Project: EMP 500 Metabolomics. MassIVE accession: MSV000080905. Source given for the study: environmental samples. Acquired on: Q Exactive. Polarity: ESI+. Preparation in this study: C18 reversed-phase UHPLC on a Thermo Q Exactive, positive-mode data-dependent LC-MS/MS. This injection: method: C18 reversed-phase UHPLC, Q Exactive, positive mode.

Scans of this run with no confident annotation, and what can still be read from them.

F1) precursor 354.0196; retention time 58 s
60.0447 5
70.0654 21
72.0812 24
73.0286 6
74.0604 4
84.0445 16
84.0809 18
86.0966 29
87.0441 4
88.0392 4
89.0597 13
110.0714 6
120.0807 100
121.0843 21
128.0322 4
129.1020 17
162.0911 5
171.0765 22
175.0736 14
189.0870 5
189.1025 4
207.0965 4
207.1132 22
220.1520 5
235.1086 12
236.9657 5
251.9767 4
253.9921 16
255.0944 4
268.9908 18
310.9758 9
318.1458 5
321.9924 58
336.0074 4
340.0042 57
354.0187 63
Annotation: By mass alone: 120.0807 C8H10N+, 89.0597 C4H9O2+, 86.0966 C5H12N+, 84.0809 C5H10N+, 84.0445 C4H6NO+, 73.0286 C3H5O2+, 72.0812 C4H10N+, 70.0654 C4H8N+.

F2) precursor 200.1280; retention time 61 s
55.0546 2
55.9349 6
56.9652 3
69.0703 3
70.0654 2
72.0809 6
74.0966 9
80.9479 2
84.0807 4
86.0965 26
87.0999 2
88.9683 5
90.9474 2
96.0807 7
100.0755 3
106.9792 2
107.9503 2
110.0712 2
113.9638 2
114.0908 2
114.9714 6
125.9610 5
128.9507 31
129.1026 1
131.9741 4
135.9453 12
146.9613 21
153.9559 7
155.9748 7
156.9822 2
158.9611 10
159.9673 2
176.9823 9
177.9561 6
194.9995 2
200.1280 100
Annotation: The ion is C10H18NO3+. This ion alone may not settle the call.

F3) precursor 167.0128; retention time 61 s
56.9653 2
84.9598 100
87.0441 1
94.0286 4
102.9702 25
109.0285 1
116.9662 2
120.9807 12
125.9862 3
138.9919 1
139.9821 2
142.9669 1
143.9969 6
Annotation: Likely inorganic or metal-containing ion.

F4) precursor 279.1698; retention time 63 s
57.0340 1
57.0705 1
60.0561 1
70.0653 10 C4H8N+
72.0810 12 C4H10N+
80.9478 3
84.0445 7 C4H6NO+ (loss of C11H17NO2)
84.0808 8 C5H10N+ (loss of C10H13NO3)
84.9598 4
86.0964 17 C5H12N+ (loss of C10H11NO3)
88.0392 1
94.0288 2
102.0548 3
105.0698 32 C8H9+ (loss of C7H14N2O3)
110.0717 1
115.0863 1
116.0703 4
120.0808 7 C8H10N+ (loss of C7H13NO3)
129.1023 8 C6H13N2O+ (loss of C9H10O2)
130.0500 2
130.0651 4
132.0654 37 C5H10NO3+ (loss of C10H13N)
133.0688 1
134.0814 6 C5H12NO3+ (loss of C10H11N)
148.1120 100 C10H14N+ (loss of C5H9NO3)
149.0233 6 C8H5O3+ (loss of C7H18N2)
149.1153 4
157.0760 1
166.0863 3
192.1020 1
256.8840 1
261.1231 5
279.1674 1 C15H23N2O3+ precursor
Annotation: Tentative composition C15H23N2O3+.

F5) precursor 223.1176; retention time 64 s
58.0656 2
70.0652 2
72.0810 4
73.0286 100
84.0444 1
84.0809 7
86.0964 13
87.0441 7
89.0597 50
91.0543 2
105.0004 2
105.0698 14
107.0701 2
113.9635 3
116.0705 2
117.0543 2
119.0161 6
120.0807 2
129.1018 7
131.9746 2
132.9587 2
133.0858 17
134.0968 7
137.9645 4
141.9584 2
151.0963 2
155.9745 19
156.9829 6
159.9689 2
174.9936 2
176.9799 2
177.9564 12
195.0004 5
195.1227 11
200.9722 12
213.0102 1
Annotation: Formula candidates: C10H15N4O2+ 0.12. Mass differences fit CO to 195.1227. By mass alone: 89.0597 C4H9O2+, 87.0441 C4H7O2+, 86.0964 C5H12N+, 84.0809 C5H10N+, 73.0286 C3H5O2+.

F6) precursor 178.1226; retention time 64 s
58.0656 4
70.0652 1
73.0286 54
84.0809 1
86.0598 1
88.0216 3
89.0597 7
91.0544 2
98.9840 1
105.0698 100 C8H9+ (loss of C3H7NO)
106.0730 5
113.9638 3
119.0491 10 C8H7O+ (loss of C3H9N)
129.1018 1
131.9740 2
134.0965 1
155.9748 7
159.9693 1
160.0974 1
172.9526 4
178.1225 35 C11H16NO+ precursor
Annotation: Tentative composition C11H16NO+. Class: Benzene and substituted derivatives.

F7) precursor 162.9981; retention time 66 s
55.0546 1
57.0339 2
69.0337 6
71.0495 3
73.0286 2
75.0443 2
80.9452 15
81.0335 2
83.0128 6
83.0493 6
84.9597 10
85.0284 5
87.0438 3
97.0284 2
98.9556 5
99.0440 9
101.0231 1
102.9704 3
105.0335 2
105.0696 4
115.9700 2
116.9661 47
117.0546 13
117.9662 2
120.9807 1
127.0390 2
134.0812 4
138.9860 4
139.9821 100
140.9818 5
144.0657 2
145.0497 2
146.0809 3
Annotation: Likely inorganic or metal-containing ion. A better scan would help confirm this.

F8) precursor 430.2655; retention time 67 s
70.0654 37 C4H8N+
72.0810 46 C4H10N+
84.0445 15 C4H6NO+
84.0809 8 C5H10N+
86.0965 100 C5H12N+
87.0441 5 C4H7O2+
90.0550 10 C3H8NO2+
101.0711 17 C4H9N2O+
102.0550 6 C4H8NO2+
116.0707 3
129.1023 12 C6H13N2O+
130.0498 6 C5H8NO3+
130.0863 8 C6H12NO2+
147.0764 8 C5H11N2O3+
155.0813 5 C7H11N2O2+
171.1491 7 C9H19N2O+
185.1648 36 C10H21N2O+
186.0873 11 C7H12N3O3+
187.0715 15 C7H11N2O4+
187.1083 2
199.1445 7 C10H19N2O2+
199.1803 21 C11H23N2O+
200.1027 24 C8H14N3O3+
201.0870 41 C8H13N2O4+
201.1239 6 C9H17N2O3+
203.1025 20 C8H15N2O4+
204.0980 19 C7H14N3O4+
213.1603 15 C11H21N2O2+
217.1182 8 C9H17N2O4+
218.1138 13 C8H16N3O4+
219.0979 6 C8H15N2O5+
227.1766 9 C12H23N2O2+
229.1183 3
231.0981 2
233.1143 2
341.2204 2
Annotation: Tentative composition C19H36N5O6+.
